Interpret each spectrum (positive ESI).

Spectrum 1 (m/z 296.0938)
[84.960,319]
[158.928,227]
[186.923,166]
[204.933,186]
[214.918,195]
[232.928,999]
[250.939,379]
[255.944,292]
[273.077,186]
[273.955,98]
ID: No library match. No formula scored well. Observed at 4.3 min.

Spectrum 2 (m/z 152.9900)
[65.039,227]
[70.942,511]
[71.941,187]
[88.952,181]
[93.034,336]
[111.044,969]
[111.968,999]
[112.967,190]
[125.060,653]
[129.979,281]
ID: Likely inorganic or metal-containing ion. This scan alone may not settle the call. Estimated probability 0.78. Observed at 2.4 min.

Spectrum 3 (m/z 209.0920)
[74.024,193] [C2H4NO2+ loss of C8H9NO]
[84.960,940]
[94.065,999] [C6H8N+ loss of C4H5NO3]
[120.081,236] [C8H10N+ loss of C2H3NO3]
[121.084,447]
[136.076,357] [C8H10NO+ loss of C2H3NO2]
[146.060,566] [C9H8NO+ loss of CH5NO2]
[150.055,248] [C8H8NO2+ loss of C2H5NO]
[174.055,345] [C10H8NO2+ loss of H2O + NH3]
[192.065,508] [C10H10NO3+ loss of NH3]
ID: Tentatively Kynurenine, Nc1ccccc1C(=O)CC(N)C(=O)O (C10H12N2O3, [M+H]+). Estimated probability 0.56. Observed at 0.5 min.
Candidates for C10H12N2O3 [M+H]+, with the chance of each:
  56% Kynurenine, Nc1ccccc1C(=O)CC(N)C(=O)O
  44% something else

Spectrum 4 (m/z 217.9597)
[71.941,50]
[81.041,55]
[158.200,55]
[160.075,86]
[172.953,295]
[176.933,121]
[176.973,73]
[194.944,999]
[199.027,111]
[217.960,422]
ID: Likely inorganic or metal-containing ion. Estimated probability 0.80. Observed at 1.9 min.

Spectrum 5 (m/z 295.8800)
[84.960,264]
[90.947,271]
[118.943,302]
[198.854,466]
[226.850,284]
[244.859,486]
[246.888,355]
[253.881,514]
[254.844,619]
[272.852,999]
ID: Likely inorganic or metal-containing ion. Estimated probability 0.80. Observed at 0.2 min.

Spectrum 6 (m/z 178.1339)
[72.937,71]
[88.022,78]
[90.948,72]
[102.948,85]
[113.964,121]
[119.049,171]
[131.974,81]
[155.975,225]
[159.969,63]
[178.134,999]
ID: Best ion formula, uncertain: C10H16N3+. This spectrum alone may not be enough to confirm it. Observed at 1.1 min.

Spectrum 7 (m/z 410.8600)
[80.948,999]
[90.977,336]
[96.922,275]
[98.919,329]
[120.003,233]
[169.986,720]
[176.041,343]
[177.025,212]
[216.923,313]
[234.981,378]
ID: Likely inorganic or metal-containing ion. Estimated probability 0.65. Observed at 0.3 min.

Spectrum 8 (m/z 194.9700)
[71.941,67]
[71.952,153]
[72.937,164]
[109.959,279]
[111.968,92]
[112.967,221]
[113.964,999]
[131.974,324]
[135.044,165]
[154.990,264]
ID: Likely inorganic or metal-containing ion. Estimated probability 0.80. Observed at 4.3 min.

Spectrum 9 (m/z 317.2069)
[82.065,153] [C5H8N+]
[84.081,999] [C5H10N+]
[84.960,39]
[98.096,235] [C6H12N+]
[128.070,667] [C6H10NO2+ loss of C9H19NO3]
[130.086,538] [C6H12NO2+ loss of C9H17NO3]
[142.087,298] [C7H12NO2+ loss of C8H17NO3]
[147.113,41] [C6H15N2O2+ loss of C9H14O3]
[203.103,324] [C8H15N2O4+ loss of C7H14O]
[317.207,221] [C15H29N2O5+ precursor]
ID: C15H29N2O5+; most likely C15H28N2O5 as [M+H]+. No structure assigned. Likely class: Carboxylic acids and derivatives. Estimated probability 0.88. Observed at 1.2 min.

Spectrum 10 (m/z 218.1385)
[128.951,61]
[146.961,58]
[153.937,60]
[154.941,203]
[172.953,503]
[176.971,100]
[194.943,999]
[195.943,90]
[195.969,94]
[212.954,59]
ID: Best ion formula, uncertain: C10H20NO4+. This spectrum alone may not be enough to confirm it. Much of the strong signal is not assigned to this ion. Observed at 1.2 min.

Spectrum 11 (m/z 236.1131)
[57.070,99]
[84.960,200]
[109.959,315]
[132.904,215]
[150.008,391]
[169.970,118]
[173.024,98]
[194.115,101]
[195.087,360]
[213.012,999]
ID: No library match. No formula scored well. Small ions: 57.070 C4H9+. Observed at 2.6 min.

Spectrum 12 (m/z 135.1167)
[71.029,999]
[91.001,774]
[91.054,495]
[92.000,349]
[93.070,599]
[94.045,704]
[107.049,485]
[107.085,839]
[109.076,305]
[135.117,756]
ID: Composition C10H15+; not identified further. Observed at 4.5 min.

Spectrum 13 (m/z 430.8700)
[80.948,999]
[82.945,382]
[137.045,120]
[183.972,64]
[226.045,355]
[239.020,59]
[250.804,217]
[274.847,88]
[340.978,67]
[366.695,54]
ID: Likely inorganic or metal-containing ion. Estimated probability 0.65. Observed at 0.3 min.

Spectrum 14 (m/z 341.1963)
[57.034,331] [C3H5O+]
[67.055,457] [C5H7+]
[69.034,541] [C4H5O+]
[81.070,698] [C6H9+]
[83.049,457] [C5H7O+]
[93.070,448] [C7H9+]
[107.085,250] [C8H11+]
[111.044,358] [C6H7O2+]
[129.055,999] [C6H9O3+]
[149.133,587] [C11H17+ loss of C7H12O6]
ID: Best ion formula, uncertain: C18H29O6+. Estimated probability 0.83. Observed at 4.2 min.

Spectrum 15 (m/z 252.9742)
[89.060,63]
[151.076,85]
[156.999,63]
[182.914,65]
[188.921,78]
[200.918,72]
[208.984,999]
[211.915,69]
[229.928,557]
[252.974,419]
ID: Likely inorganic or metal-containing ion. Estimated probability 0.80. Observed at 0.9 min.

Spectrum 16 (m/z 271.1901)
[93.070,466] [C7H9+ loss of C8H18O4]
[95.085,377] [C7H11+ loss of C8H16O4]
[109.101,360] [C8H13+ loss of C7H14O4]
[119.086,362] [C9H11+ loss of C6H16O4]
[121.101,445] [C9H13+ loss of C6H14O4]
[133.101,551] [C10H13+ loss of C5H14O4]
[189.164,845] [C14H21+ loss of CH6O4]
[207.175,304] [C14H23O+ loss of CH2O2 + H2O]
[235.169,690] [C15H23O2+ loss of 2 H2O]
[271.190,999] [C15H27O4+ precursor]
ID: C15H27O4+; most likely C15H26O4 as [M+H]+. No structure assigned. Estimated probability 0.86. Observed at 4.4 min.

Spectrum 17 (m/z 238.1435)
[74.931,81]
[81.070,105] [C6H9+ loss of C7H11NO3]
[95.086,109] [C7H11+ loss of C6H9NO3]
[107.086,68] [C8H11+ loss of C5H9NO3]
[115.957,83]
[133.968,105]
[178.123,999] [C11H16NO+ loss of C2H4O2]
[215.010,142]
[220.134,75] [C13H18NO2+ loss of H2O]
[238.144,767] [C13H20NO3+ precursor]
ID: Best ion formula, uncertain: C13H20NO3+. Estimated probability 0.67. Observed at 4.6 min.

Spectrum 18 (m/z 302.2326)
[81.070,278] [C6H9+]
[84.960,999]
[95.086,323] [C7H11+]
[175.148,412] [C13H19+ loss of C3H13NO4]
[193.159,163] [C13H21O+ loss of C3H11NO3]
[210.185,306] [C13H24NO+ loss of C3H8O3]
[228.196,516] [C13H26NO2+ loss of C3H6O2]
[237.908,317]
[256.883,361]
[285.205,122]
ID: Best ion formula, uncertain: C16H32NO4+. Estimated probability 0.80. Observed at 4.5 min.

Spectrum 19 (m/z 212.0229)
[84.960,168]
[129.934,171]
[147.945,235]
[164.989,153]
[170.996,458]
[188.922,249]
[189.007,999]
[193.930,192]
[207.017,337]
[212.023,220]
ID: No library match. No formula scored well. Observed at 0.4 min.

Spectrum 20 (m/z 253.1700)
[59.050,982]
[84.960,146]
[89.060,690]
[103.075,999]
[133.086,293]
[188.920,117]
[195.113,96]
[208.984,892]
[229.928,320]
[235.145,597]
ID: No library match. No formula scored well. Small ions: 59.050 C3H7O+. Observed at 2.2 min.

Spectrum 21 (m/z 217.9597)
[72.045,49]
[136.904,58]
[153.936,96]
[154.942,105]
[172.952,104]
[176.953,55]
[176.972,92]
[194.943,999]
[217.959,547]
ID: Likely inorganic or metal-containing ion. Estimated probability 0.80. Observed at 1.3 min.

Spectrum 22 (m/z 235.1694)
[57.070,199] [C4H9+ loss of C11H14O2]
[71.952,205]
[93.070,643] [C7H9+ loss of C8H14O2]
[107.086,229] [C8H11+ loss of C7H12O2]
[109.959,374]
[121.101,368] [C9H13+ loss of C6H10O2]
[195.088,320]
[213.011,678]
[217.159,191] [C15H21O+ loss of H2O]
[235.169,999] [C15H23O2+ precursor]
ID: Composition C15H23O2+; not identified further. Estimated probability 0.99. Observed at 4.2 min.

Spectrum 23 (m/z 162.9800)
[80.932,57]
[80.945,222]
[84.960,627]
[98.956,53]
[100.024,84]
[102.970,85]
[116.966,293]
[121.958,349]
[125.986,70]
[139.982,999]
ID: Likely inorganic or metal-containing ion. Estimated probability 0.80. Observed at 1.3 min.

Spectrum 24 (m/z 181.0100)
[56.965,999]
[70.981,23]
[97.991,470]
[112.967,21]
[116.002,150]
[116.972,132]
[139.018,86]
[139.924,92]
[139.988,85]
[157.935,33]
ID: Likely inorganic or metal-containing ion. Estimated probability 0.80. Observed at 4.5 min.

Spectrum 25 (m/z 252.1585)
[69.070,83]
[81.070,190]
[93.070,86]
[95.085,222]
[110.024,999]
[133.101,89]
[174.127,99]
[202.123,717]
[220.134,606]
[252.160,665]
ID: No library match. Ranked ion formulas (unconfirmed): C14H22NO3+ (84% of fragment height). Small ions: 174.127 C12H16N+, 133.101 C10H13+, 110.024 C5H4NO2+, 95.085 C7H11+, 93.070 C7H9+, 81.070 C6H9+, 69.070 C5H9+. Observed at 4.5 min.

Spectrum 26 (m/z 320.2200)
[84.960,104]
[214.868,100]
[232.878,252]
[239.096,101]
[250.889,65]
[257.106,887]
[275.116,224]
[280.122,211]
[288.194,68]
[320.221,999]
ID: Best ion formula, uncertain: C17H31NNaO3+. Another ion of the same compound would help confirm this. Much of the strong signal is not assigned to this ion. Observed at 4.2 min.

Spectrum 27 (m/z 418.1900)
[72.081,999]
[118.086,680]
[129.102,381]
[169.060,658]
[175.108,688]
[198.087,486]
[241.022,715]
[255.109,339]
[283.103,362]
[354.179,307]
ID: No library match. No formula scored well. Small ions: 169.060 C7H9N2O3+, 129.102 C6H13N2O+, 118.086 C5H12NO2+, 72.081 C4H10N+. Observed at 0.4 min.

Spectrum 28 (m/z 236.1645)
[109.958,73]
[153.949,32]
[171.959,27]
[176.143,102] [C12H18N+ loss of C2H4O2]
[195.088,58]
[204.138,539] [C13H18NO+ loss of CH4O]
[213.012,247]
[218.154,63] [C14H20NO+ loss of H2O]
[218.190,28]
[236.165,999] [C14H22NO2+ precursor]
ID: Composition C14H22NO2+; not identified further. This scan alone may not settle the call. Estimated probability 0.93. Observed at 3.2 min.
Candidates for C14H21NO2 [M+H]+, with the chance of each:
  24% N,O-Didesmethyltramadol, CNCC1CCCCC1(O)c1cccc(O)c1
  76% something else

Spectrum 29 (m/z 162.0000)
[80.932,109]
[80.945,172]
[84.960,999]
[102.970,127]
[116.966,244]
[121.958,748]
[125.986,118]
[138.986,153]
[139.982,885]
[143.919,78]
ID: Likely inorganic or metal-containing ion. Estimated probability 0.80. Observed at 2.4 min.

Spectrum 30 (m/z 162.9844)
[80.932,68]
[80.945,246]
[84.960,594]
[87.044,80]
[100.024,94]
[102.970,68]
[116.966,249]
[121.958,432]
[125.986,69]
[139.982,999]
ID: Likely inorganic or metal-containing ion. Estimated probability 0.65. Observed at 0.5 min.

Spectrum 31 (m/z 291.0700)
[84.081,55] [C5H10N+]
[115.037,62] [C3H8NaO3+ loss of C7H4N4O2]
[128.071,56] [C6H10NO2+ loss of C4H2N3NaO3]
[159.028,999] [C5H4N4NaO+ loss of C5H8O4]
[160.032,32]
[199.057,341]
[248.081,31]
[291.069,64] [C10H12N4NaO5+ precursor]
ID: C10H12N4NaO5+; most likely C10H12N4O5 as [M+Na]+. No structure assigned. Estimated probability 0.70. Observed at 0.4 min.
Candidates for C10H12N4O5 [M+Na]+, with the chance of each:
  33% Inosine, O=c1nc[nH]c2c1ncn2C1OC(CO)C(O)C1O
  4% O=c1ncn(C2OC(CO)C(O)C2O)c2nc[nH]c12
  3% O=c1nc2nc[nH]c2cn1C1OC(CO)C(O)C1O
  60% something else

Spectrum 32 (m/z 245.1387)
[58.066,296]
[79.054,119] [C6H7+ loss of C6H14O5]
[119.086,254] [C9H11+ loss of C3H10O5]
[121.101,951] [C9H13+ loss of C3H8O5]
[135.117,134] [C10H15+ loss of C2H6O5]
[139.111,553] [C9H15O+ loss of C3H6O4]
[163.112,425] [C11H15O+ loss of CH6O4]
[173.096,426] [C12H13O+ loss of H8O4]
[227.128,153] [C12H19O4+ loss of H2O]
[245.137,999] [C12H21O5+ precursor]
ID: C12H21O5+; most likely C12H20O5 as [M+H]+. No structure assigned. Estimated probability 0.89. Observed at 4.2 min.
Candidates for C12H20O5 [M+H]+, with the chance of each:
  9% Pandangolide 1a, CC1CCCCCC(O)C(=O)C(O)CC(=O)O1
  5% 6-[5-(carboxymethyl)oxolan-2-yl]hexanoic acid, O=C(O)CCCCCC1CCC(CC(=O)O)O1
  3% O=C(O)CCCCCCCC1OC(=O)CC1O
  83% something else

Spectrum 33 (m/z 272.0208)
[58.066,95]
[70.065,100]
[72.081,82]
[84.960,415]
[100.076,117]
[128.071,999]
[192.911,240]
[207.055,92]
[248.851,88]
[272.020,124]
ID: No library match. No formula scored well. Small ions: 70.065 C4H8N+, 58.066 C3H8N+. Observed at 0.5 min.

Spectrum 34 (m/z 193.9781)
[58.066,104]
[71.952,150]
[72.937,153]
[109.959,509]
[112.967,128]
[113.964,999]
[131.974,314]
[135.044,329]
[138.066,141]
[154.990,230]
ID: Likely inorganic or metal-containing ion. Estimated probability 0.80. Observed at 3.1 min.

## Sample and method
Organism: Mus musculus
Mass spectrometer: Q Exactive
Preparation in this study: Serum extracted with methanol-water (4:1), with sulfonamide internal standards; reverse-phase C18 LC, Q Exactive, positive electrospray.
Run details: method: C18 reverse phase, positive mode, Q Exactive; strain: C57BL/6N; extract: methanol-water (4:1); material: serum
Data set: ONR Primary - plasma
